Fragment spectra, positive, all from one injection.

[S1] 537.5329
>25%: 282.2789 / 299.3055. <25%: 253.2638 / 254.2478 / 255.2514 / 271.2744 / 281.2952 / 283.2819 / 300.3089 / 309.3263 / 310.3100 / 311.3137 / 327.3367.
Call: [M+H]+ of C34H68N2O2; a weak lead is N-[2-(hexadecanoylamino)ethyl]hexadecanamide, CCCCCCCCCCCCCCCC(=O)NCCNC(=O)CCCCCCCCCCCCCCC or something close to it. Observed at 21.2 min.
Chance of each structure for C34H68N2O2 [M+H]+: 0.57 N-[2-(hexadecanoylamino)ethyl]hexadecanamide, CCCCCCCCCCCCCCCC(=O)NCCNC(=O)CCCCCCCCCCCCCCC; 0.04 CCCCCCCCCCCCCCCCCC(=O)NCCNC(=O)CCCCCCCCCCCCC (in silico); 0.39 other
Fragment ions: 327.3367 C20H43N2O+; 310.3100 C20H40NO+; 309.3263 C20H41N2+; 299.3055 C18H39N2O+; 282.2789 C18H36NO+; 281.2952 C18H37N2+; 271.2744 C16H35N2O+; 254.2478 C16H32NO+; 253.2638 C16H33N2+

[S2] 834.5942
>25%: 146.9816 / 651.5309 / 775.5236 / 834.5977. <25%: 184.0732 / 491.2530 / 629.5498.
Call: Tentative composition C46H86NNaO8P+. Class: Glycerophospholipids. Observed at 21.1 min.
Fragment ions: 834.5977 C46H86NNaO8P+ (precursor); 775.5236 C43H77NaO8P+ (loss of C3H9N); 146.9816 C2H5NaO4P+

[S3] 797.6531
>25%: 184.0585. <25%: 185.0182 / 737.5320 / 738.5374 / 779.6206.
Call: Composition C46H90N2O6P+; not identified further. This scan alone may not settle the call. Some main peaks are unassigned, so the spectrum may be mixed. Observed at 21.3 min.

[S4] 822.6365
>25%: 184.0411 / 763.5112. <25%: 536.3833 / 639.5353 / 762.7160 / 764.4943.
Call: Tentative composition C48H89NO7P+. This scan alone may not settle the call. Observed at 21.5 min.

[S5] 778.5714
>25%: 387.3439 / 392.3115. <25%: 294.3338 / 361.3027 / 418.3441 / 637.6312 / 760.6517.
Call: Composition C45H81NO7P+; not identified further. This scan alone may not settle the call. Observed at 21.8 min.

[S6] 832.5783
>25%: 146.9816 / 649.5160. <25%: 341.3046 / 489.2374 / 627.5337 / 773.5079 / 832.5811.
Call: A weak lead: PC 38:4, C46H84NO8P, [M+Na]+. Observed at 20.4 min.
Fragment ions: 832.5811 C46H84NNaO8P+ (precursor); 773.5079 C43H75NaO8P+ (loss of C3H9N); 341.3046 C21H41O3+; 146.9816 C2H5NaO4P+

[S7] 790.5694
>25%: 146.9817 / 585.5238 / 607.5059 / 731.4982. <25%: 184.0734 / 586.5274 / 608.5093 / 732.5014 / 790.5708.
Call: C44H82NNaO7P+; most likely C44H82NO7P as [M+Na]+. No structure assigned. Observed at 19.8 min.
Fragment ions: 790.5708 C44H82NNaO7P+ (precursor); 731.4982 C41H73NaO7P+ (loss of C3H9N); 585.5238 C39H69O3+; 146.9817 C2H5NaO4P+

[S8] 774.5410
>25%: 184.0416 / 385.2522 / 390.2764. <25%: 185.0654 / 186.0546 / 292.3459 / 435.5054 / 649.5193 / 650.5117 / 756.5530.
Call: Tentative composition C45H77NO7P+. Observed at 19.7 min.
Fragment ions: 390.2764 C20H41NO4P+; 385.2522 C28H33O+; 186.0546 C11H8NO2+

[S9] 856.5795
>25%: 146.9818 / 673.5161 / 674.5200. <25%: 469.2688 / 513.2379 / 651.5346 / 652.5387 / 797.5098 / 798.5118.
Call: A weak lead: PC 40:6, C48H84NO8P, [M+Na]+. Observed at 20.0 min.
Fragment ions: 797.5098 C45H75NaO8P+ (loss of C3H9N); 651.5346 C43H71O4+; 513.2379 C27H39NaO6P+; 146.9818 C2H5NaO4P+

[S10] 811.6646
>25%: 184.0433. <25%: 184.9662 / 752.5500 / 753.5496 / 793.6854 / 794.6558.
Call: Probably SM 42:3;O2, C47H91N2O6P, as [M+H]+. This scan alone may not settle the call. Observed at 21.9 min.

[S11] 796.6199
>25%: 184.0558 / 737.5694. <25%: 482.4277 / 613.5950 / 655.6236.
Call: Tentative composition C46H87NO7P+. This scan alone may not settle the call. Some main peaks are unassigned, so the spectrum may be mixed. Observed at 21.1 min.

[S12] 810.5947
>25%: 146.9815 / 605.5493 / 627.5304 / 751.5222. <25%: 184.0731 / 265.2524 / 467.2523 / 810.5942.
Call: Composition C44H86NNaO8P+; not identified further. This scan alone may not settle the call. Observed at 21.8 min.
Fragment ions: 810.5942 C44H86NNaO8P+ (precursor); 751.5222 C41H77NaO8P+ (loss of C3H9N); 627.5304 C39H72NaO4+; 467.2523 C23H41NaO6P+; 146.9815 C2H5NaO4P+

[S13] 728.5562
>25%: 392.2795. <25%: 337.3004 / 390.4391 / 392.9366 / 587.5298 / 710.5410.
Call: Tentative composition C41H79NO7P+. This scan alone may not settle the call. Observed at 21.9 min.
Fragment ions: 392.2795 C23H38NO4+

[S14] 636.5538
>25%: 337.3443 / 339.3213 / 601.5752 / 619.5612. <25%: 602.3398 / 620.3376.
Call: Likely inorganic or metal-containing ion. Observed at 22.3 min.

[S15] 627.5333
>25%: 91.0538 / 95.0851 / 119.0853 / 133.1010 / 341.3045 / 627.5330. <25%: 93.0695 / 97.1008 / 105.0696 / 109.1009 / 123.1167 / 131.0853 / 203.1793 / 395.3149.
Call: Tentative composition C41H71O4+. Observed at 20.9 min.
Fragment ions: 627.5330 C41H71O4+ (precursor); 395.3149 C24H43O4+; 341.3045 C21H41O3+; 203.1793 C15H23+; 133.1010 C10H13+; 131.0853 C10H11+; 123.1167 C9H15+; 119.0853 C9H11+; 109.1009 C8H13+; 105.0696 C8H9+; 97.1008 C7H13+; 95.0851 C7H11+; 93.0695 C7H9+; 91.0538 C7H7+

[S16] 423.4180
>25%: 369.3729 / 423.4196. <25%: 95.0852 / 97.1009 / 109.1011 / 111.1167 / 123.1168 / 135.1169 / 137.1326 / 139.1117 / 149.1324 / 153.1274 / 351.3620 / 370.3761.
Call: Candidate ion formulas, none certain: C28H55O2+, score 0.89. The first would be C28H54O2 as [M+H]+. Assuming C28H55O2+: main product ions: 369.3729 C24H49O2+, 351.3620 C24H47O+, 153.1274 C10H17O+, 149.1324 C11H17+, 139.1117 C9H15O+, 137.1326 C10H17+, 135.1169 C10H15+, 123.1168 C9H15+, 111.1167 C8H15+, 109.1011 C8H13+, 97.1009 C7H13+, 95.0852 C7H11+. Observed at 21.5 min.

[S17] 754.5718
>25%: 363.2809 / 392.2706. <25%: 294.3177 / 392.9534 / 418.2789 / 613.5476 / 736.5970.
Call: Tentative composition C43H81NO7P+. Observed at 22.3 min.

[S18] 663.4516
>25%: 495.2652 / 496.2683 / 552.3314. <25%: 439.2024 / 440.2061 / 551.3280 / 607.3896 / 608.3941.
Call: [M+H]+ of C42H63O4P, probably Tris(2,4-di-tert-butylphenyl)phosphate, CC(C)(C)c1ccc(OP(=O)(Oc2ccc(C(C)(C)C)cc2C(C)(C)C)Oc2ccc(C(C)(C)C)cc2C(C)(C)C)c(C(C)(C)C)c1. Observed at 21.0 min.

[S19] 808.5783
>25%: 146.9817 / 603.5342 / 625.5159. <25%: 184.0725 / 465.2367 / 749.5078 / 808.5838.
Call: C44H84NNaO8P+; most likely C44H84NO8P as [M+Na]+. No structure assigned. Class: Glycerophospholipids. Observed at 20.8 min.
Fragment ions: 808.5838 C44H84NNaO8P+ (precursor); 749.5078 C41H75NaO8P+ (loss of C3H9N); 603.5342 C39H71O4+; 465.2367 C23H39NaO6P+; 146.9817 C2H5NaO4P+

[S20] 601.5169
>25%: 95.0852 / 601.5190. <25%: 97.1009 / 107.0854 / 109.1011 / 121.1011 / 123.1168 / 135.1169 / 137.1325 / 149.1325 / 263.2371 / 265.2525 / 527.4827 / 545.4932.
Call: Tentative composition C39H69O4+. Observed at 22.3 min.
Fragment ions: 601.5190 C39H69O4+ (precursor); 545.4932 C36H65O3+ (loss of C3H4O); 527.4827 C36H63O2+ (loss of C3H6O2); 265.2525 C18H33O+; 263.2371 C18H31O+; 149.1325 C11H17+; 137.1325 C10H17+; 135.1169 C10H15+; 123.1168 C9H15+; 121.1011 C9H13+; 109.1011 C8H13+; 107.0854 C8H11+; 97.1009 C7H13+; 95.0852 C7H11+

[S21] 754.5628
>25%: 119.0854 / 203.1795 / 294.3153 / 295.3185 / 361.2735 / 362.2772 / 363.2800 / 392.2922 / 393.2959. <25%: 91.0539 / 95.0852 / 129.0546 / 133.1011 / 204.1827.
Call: Small ions: 133.1011 C10H13+, 129.0546 C6H9O3+, 119.0854 C9H11+, 95.0852 C7H11+, 91.0539 C7H7+. Often a marker: 91.0539 (benzyl or tropylium); isomers are possible. Observed at 21.7 min.

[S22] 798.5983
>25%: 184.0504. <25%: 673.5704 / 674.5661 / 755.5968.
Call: Tentative composition C45H85NO8P+. This scan alone may not settle the call. Observed at 19.9 min.

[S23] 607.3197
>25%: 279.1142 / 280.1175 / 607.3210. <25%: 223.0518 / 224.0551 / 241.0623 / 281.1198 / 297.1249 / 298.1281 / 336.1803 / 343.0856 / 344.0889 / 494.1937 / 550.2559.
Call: Tentative composition C33H51O6P2+. The selected precursor is its M+2 isotope peak. Observed at 20.1 min.

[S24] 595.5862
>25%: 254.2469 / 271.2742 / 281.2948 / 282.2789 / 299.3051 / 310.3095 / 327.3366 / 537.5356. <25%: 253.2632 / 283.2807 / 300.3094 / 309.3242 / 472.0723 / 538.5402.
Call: Candidate ion formulas, none certain: C36H75N4O2+, score 0.23. Observed at 21.2 min.

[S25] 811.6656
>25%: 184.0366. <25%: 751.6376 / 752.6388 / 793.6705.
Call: A weak lead: SM 42:3;O2, C47H91N2O6P, [M+H]+. This scan alone may not settle the call. Observed at 22.3 min.
Fragment ions: 751.6376 C46H88O5P+ (loss of CH4N2O); 184.0366 C4H11NO5P+

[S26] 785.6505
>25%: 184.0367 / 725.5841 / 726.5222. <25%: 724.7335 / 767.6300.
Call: Probably SM 40:2;O2, C45H89N2O6P, as [M+H]+. Observed at 22.4 min.
Fragment ions: 725.5841 C43H82O6P+ (loss of C2H8N2); 184.0367 C4H11NO5P+

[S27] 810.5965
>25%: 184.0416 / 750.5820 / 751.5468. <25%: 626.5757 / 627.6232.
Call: Tentative composition C46H85NO8P+. Observed at 20.7 min.

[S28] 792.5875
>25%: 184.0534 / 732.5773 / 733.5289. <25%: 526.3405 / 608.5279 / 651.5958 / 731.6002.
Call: Tentative composition C46H83NO7P+. Observed at 19.7 min.

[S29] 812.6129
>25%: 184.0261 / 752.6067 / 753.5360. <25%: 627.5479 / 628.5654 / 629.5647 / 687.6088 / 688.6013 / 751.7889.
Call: C46H87NO8P+; most likely C46H86NO8P as [M+H]+. No structure assigned. This scan alone may not settle the call. Observed at 21.7 min.
Fragment ions: 752.6067 C45H85O6P+•; 628.5654 C41H74NO3+

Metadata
Organism: Homo sapiens
Method: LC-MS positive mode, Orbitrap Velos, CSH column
Material: plasma
Extract: modified Folch chloroform/methanol
Dataset: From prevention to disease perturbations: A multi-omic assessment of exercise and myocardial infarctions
